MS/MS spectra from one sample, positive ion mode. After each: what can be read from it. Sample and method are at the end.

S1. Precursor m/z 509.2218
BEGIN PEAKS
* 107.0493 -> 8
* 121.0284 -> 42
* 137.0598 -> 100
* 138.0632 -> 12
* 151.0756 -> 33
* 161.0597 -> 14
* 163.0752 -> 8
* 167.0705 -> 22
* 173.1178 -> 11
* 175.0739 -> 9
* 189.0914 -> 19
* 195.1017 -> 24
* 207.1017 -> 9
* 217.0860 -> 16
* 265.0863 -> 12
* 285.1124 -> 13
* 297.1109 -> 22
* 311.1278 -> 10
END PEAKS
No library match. Formula: undetermined. Fragments with one fitting formula: 173.1178 C9H17O3+. It comes off at 207 s.

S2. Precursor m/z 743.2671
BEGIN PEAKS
* 111.0441 -> 19 [C6H7O2+]
* 121.0284 -> 32 [C7H5O2+]
* 125.0597 -> 15 [C7H9O2+]
* 137.0598 -> 21 [C8H9O2+]
* 153.0547 -> 95 [C8H9O3+]
* 167.0701 -> 12 [C9H11O3+]
* 245.0811 -> 17 [C14H13O4+]
* 252.0780 -> 9
* 267.1013 -> 14 [C17H15O3+]
* 295.0956 -> 24 [C18H15O4+]
* 323.0912 -> 100 [C19H15O5+]
* 324.0956 -> 20
* 325.1071 -> 9 [C19H17O5+]
* 327.1219 -> 18 [C19H19O5+]
* 339.1226 -> 10 [C20H19O5+]
* 340.1290 -> 9
* 355.1177 -> 69 [C20H19O6+]
* 356.1215 -> 15
END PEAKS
Tentative composition C41H43O13+. Another ion of the same compound would help confirm this. (p = 0.56). It comes off at 206 s.

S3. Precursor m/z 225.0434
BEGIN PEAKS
* 55.0548 -> 4 [C4H7+]
* 57.0704 -> 41 [C4H9+]
* 80.9465 -> 4
* 87.0265 -> 8 [C4H7S+]
* 89.0420 -> 13 [C4H9S+]
* 105.0376 -> 4
* 106.9984 -> 5 [C3H7S2+]
* 112.9184 -> 4
* 113.9637 -> 3
* 137.0090 -> 86 [C4H9OS2+]
* 138.0125 -> 4
* 155.9746 -> 3
* 161.9693 -> 3
* 162.0075 -> 3
* 168.9811 -> 100 [C4H9OS3+]
* 169.9833 -> 6
* 200.9723 -> 3
* 225.0433 -> 14 [precursor]
END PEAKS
Tentative composition C8H17OS3+. (p = 0.68). It comes off at 203 s.
Possible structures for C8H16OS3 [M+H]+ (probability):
  8% CC1(C)CS(=O)CC(C)(C)SS1 (in silico)
  5% Foetisulfide A, CCC(C)SSCC=C[S+](C)[O-]
  4% CC1(C)CS(=O)C(C)(C)CSS1 (in silico)
  3% CC1(C)CSSCC(C)(C)S1=O (in silico)
  80% something else

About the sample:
Mass spectrometer: Q Exactive
Preparation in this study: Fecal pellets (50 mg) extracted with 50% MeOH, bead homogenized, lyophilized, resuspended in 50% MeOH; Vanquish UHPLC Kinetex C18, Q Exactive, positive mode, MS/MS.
Run details: material: bedding; run type: medium control
Dataset: ONR RatStudy
Tags: Sleep Deprivation
Repository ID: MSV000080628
